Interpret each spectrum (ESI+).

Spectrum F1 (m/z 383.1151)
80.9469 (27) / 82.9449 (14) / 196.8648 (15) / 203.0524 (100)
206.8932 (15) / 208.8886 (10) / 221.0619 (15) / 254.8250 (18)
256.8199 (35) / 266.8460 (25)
Neutral losses: C6H10O5 to 221.0619, C6H12O6 to 203.0524. No confident formula. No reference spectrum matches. Retention time: 0.3 min.

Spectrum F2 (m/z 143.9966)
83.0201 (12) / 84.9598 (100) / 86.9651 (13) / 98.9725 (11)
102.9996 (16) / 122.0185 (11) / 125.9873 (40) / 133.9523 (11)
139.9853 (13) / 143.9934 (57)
Tentative formulas, best first: C3H8Cl2NO+, score 0.09. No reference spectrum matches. Retention time: 1.5 min.

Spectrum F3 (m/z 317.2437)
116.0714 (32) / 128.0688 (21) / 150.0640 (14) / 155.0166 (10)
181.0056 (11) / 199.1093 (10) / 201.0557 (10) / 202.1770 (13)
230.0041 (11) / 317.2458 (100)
No confident formula. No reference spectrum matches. Retention time: 2.5 min.

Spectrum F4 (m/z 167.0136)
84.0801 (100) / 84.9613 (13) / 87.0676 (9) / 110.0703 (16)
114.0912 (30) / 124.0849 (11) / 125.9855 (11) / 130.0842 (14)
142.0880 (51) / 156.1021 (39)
No confident formula. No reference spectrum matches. Retention time: 2.5 min.

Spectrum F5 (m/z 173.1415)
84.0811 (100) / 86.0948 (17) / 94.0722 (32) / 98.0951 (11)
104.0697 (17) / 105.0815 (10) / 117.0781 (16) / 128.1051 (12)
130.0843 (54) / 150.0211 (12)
Neutral losses: C4H8 to 117.0781. No confident formula. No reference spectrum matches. Retention time: 2.5 min.

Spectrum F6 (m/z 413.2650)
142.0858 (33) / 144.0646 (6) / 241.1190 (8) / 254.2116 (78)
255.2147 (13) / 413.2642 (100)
Tentative formulas, best first: C21H37N2O6+, score 0.16. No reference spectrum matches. Retention time: 2.7 min.

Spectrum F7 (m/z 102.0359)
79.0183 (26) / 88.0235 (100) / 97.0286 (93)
No confident formula. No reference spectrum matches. Retention time: 5.3 min.

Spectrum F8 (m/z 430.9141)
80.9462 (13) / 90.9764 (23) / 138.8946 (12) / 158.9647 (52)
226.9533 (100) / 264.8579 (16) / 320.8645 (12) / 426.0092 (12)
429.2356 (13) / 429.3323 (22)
Likely inorganic or metal-containing ion. A better scan would help confirm this. Estimated probability 0.75. Retention time: 13.1 min.

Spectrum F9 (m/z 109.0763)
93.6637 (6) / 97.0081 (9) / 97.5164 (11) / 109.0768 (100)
Best ion formula, uncertain: C6H9N2+. Possibly formed in the source. Retention time: 14.0 min.

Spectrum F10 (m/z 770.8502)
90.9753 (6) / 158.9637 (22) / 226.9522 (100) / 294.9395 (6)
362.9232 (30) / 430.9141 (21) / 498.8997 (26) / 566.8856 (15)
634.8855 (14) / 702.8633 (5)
Probably not a sample metabolite as such: salt cluster ion, C11H7O18F6Na10+. Estimated probability 0.90. Retention time: 14.7 min.

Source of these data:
Organism: Mus musculus
Mass spectrometer: maXis
Sample metadata: health: autism spectrum disorder model
Study: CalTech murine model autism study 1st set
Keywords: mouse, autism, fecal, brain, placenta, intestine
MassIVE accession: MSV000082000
